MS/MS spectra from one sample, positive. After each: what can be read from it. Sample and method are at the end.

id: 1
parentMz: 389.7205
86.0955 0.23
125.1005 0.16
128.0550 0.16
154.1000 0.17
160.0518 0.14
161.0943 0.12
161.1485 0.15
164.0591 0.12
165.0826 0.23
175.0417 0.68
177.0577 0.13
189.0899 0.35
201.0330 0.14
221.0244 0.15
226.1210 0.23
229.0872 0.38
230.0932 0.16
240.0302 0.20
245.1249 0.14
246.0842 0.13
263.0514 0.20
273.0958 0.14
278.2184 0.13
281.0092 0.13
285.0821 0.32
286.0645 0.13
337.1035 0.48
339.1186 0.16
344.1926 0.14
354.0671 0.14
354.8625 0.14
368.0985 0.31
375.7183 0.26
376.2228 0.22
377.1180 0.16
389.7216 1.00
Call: Low-mass fragments fit 86.0955 C5H12N+. Often a marker: 86.0955 (leucine or isoleucine immonium); isomers are possible. Formula: undetermined. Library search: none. tR 182 s.

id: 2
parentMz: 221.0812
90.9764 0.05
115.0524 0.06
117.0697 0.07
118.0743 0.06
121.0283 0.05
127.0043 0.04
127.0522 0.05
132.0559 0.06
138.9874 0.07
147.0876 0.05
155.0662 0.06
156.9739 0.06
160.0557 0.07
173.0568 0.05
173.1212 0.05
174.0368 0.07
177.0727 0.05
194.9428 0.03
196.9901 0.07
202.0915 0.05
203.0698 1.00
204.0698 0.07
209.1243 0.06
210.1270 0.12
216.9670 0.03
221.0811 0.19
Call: C12H13O4+; most likely C12H12O4 as [M+H]+. No structure assigned. tR 169 s.
Peaks: 115.0524 C9H7+ loss of C3H6O4; 117.0697 C9H9+ loss of C3H4O4; 121.0283 C7H5O2+ loss of C5H8O2; 203.0698 C12H11O3+ loss of H2O; 221.0811 C12H13O4+ (precursor)

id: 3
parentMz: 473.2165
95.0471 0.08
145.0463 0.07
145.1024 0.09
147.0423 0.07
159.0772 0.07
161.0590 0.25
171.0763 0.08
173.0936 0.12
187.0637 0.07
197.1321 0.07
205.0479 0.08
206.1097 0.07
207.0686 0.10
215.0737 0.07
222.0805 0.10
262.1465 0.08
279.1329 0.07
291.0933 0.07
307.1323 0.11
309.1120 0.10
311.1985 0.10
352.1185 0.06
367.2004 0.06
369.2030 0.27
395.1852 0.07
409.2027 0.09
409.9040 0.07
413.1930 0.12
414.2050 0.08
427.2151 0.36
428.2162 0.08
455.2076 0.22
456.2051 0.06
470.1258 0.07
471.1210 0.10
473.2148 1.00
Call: Tentative composition C26H33O8+. tR 168 s.

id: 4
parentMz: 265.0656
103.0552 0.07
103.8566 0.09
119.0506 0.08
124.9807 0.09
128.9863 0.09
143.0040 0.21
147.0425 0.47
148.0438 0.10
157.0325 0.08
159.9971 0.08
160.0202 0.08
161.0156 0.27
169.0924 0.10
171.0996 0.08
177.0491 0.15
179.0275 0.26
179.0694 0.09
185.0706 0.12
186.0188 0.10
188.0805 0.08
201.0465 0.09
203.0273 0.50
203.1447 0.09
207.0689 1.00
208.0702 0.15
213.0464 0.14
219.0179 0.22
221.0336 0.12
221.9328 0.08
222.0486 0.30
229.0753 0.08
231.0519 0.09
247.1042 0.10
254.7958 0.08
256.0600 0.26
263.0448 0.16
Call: Ranked ion formulas (unconfirmed): C12H13N2O3S+ (score 0.08, explains 58%). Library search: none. tR 171 s.

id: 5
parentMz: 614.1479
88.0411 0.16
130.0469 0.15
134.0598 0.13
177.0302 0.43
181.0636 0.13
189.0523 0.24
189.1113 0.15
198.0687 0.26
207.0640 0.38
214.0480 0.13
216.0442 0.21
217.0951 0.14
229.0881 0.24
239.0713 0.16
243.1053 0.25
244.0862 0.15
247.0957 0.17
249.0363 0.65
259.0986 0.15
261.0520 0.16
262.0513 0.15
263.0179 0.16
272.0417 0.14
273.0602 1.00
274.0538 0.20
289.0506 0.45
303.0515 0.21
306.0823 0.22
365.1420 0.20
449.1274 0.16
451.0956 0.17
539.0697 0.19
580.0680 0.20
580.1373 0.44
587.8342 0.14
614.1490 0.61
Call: Ranked ion formulas (unconfirmed): C27H29NNaO14+ (score 0.17, explains 96%). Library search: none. tR 192 s.

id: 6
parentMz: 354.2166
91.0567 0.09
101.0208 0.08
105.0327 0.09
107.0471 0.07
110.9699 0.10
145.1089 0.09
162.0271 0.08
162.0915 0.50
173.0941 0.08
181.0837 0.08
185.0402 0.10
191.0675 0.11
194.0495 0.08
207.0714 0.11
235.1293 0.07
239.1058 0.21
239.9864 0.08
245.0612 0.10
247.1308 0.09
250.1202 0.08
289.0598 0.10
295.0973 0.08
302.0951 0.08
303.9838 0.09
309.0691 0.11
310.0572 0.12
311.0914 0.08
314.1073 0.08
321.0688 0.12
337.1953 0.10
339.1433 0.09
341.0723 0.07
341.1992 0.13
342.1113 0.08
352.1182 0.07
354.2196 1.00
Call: Tentative composition C21H28N3O2+. This scan alone may not settle the call. tR 163 s.

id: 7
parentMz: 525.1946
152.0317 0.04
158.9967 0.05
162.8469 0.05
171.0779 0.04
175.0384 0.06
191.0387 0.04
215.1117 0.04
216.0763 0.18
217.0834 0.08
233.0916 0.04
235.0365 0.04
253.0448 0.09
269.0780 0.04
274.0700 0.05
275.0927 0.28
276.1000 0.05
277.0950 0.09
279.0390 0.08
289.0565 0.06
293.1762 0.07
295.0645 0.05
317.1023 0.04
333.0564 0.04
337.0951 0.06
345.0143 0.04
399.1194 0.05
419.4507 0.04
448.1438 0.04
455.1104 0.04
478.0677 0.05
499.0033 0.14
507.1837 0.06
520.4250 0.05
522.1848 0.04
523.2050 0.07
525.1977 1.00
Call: Tentative composition C23H34NaO12+. Another ion of the same compound would help confirm this. tR 181 s.
Peaks: 171.0779 C10H12NaO+; 175.0384 C10H7O3+; 275.0927 C15H15O5+; 289.0565 C11H13O9+; 293.1762 C17H25O4+; 333.0564 C14H14NaO8+ loss of C9H20O4; 507.1837 C23H32NaO11+ loss of H2O; 525.1977 C23H34NaO12+ (precursor)

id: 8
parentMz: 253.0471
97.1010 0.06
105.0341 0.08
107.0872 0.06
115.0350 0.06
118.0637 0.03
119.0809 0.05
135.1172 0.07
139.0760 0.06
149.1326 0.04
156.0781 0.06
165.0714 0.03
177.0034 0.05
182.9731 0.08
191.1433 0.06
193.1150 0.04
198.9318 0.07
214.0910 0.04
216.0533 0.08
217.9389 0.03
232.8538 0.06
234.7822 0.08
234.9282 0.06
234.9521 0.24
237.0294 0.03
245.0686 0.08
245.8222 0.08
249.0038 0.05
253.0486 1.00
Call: Tentative composition C13H10NaO4+. Another ion of the same compound would help confirm this. tR 181 s.

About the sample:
Species: Citrus sinensis
Acquired on: maXis 4G
Preparation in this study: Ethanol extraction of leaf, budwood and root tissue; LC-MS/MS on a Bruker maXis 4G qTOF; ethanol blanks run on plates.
Material: Roots
Strain: Hamlin scion
Extract: ethanol
Project: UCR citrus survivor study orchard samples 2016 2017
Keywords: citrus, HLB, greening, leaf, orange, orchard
